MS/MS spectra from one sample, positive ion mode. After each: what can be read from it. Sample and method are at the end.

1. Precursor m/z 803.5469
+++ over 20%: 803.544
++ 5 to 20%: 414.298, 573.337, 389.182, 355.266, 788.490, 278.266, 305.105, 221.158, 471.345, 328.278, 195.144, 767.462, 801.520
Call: Ion formula C48H76NaO8+; adduct and structure open. This ion alone may not settle the call. RT = 11.3 min

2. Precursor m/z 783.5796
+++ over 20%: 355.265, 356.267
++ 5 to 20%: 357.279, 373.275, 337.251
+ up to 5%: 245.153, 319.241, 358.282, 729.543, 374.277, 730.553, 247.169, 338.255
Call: Tentatively CC(CCC(=O)O)C1CCC2C3C(O)CC4CC(OC(=O)CCC(C)C5CCC6C7C(O)CC8CC(O)CCC8(C)C7CC(O)C56C)CCC4(C)C3CCC12C or a related isomer (C48H78O8, [M+H]+). RT = 11.8 min.
Peak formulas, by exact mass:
  m/z 337.251 C24H33O+
  m/z 355.265 C24H35O2+
  m/z 357.279 C24H37O2+
  m/z 373.275 C24H37O3+
Structure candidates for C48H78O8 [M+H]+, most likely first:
  CC(CCC(=O)O)C1CCC2C3C(O)CC4CC(OC(=O)CCC(C)C5CCC6C7C(O)CC8CC(O)CCC8(C)C7CC(O)C56C)CCC4(C)C3CCC12C, p=30%
  CC(CCC(=O)OC1CCC2(C)C(C1)CC(O)C1C2CC(O)C2(C)C(C(C)CCC(=O)O)CCC12)C1CCC2C3CCC4CC(O)CCC4(C)C3CC(O)C12C, p=12%
  CC(CCC(=O)OC1CCC2(C)C(C1)CC(O)C1C2CC(O)C2(C)C(C(C)CCC(=O)O)CCC12)C1CCC2C3C(O)CC4CC(O)CCC4(C)C3CCC12C, p=7%
  other, p=51%

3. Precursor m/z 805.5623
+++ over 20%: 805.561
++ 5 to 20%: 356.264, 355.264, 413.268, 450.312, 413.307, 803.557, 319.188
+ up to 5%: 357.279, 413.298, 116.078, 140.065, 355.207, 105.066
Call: Ion formula probably C48H78NaO8+. This ion alone may not settle the call. RT = 11.8 min

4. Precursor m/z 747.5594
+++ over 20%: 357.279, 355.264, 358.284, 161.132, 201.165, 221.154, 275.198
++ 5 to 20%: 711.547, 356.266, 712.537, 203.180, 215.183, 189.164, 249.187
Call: Ion formula probably C48H75O6+. This ion alone may not settle the call. RT = 12.1 min.
Peak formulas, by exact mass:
  m/z 161.132 C12H17+
  m/z 189.164 C14H21+
  m/z 201.165 C15H21+
  m/z 203.180 C15H23+
  m/z 221.154 C14H21O2+
  m/z 249.187 C16H25O2+
  m/z 275.198 C18H27O2+
  m/z 355.264 C24H35O2+
  m/z 357.279 C24H37O2+

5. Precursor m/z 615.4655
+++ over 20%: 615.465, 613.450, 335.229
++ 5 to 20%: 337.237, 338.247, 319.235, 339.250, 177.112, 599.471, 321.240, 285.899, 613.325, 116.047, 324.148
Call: Ion formula probably C36H64NaO6+. The call may need more than this one scan. RT = 13.0 min

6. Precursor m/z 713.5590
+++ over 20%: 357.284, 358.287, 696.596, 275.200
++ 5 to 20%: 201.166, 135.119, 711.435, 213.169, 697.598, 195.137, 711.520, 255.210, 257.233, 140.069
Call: Possibly a dimer of the ion at 357.284. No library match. No confident formula. RT = 13.3 min

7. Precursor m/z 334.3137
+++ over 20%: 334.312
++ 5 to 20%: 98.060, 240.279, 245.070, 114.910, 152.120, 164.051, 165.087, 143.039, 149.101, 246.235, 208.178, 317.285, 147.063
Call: Ion formula probably C22H40NO+. A better scan would help confirm this. RT = 13.3 min

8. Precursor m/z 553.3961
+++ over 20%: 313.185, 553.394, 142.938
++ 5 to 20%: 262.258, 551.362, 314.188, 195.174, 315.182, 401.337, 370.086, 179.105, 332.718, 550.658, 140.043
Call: Ion formula probably C30H58NaO5S+. A better scan would help confirm this. RT = 14.3 min.
Peak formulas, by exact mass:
  m/z 179.105 C9H16NaO2+
  m/z 401.337 C25H46NaO2+
  m/z 553.394 precursor
Structure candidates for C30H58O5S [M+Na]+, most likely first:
  Didodecyl 3,3'-sulphinylbispropionate, CCCCCCCCCCCCOC(=O)CC[S+]([O-])CCC(=O)OCCCCCCCCCCCC, p=24%
  other, p=76%

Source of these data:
Listed for the study as a whole: Homo sapiens, Rattus norvegicus
Mass spectrometer: maXis
Preparation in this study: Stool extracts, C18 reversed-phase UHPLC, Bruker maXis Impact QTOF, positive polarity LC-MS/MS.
Material: stool
Method: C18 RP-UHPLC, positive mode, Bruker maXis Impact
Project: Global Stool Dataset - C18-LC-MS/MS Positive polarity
Keywords: Stool
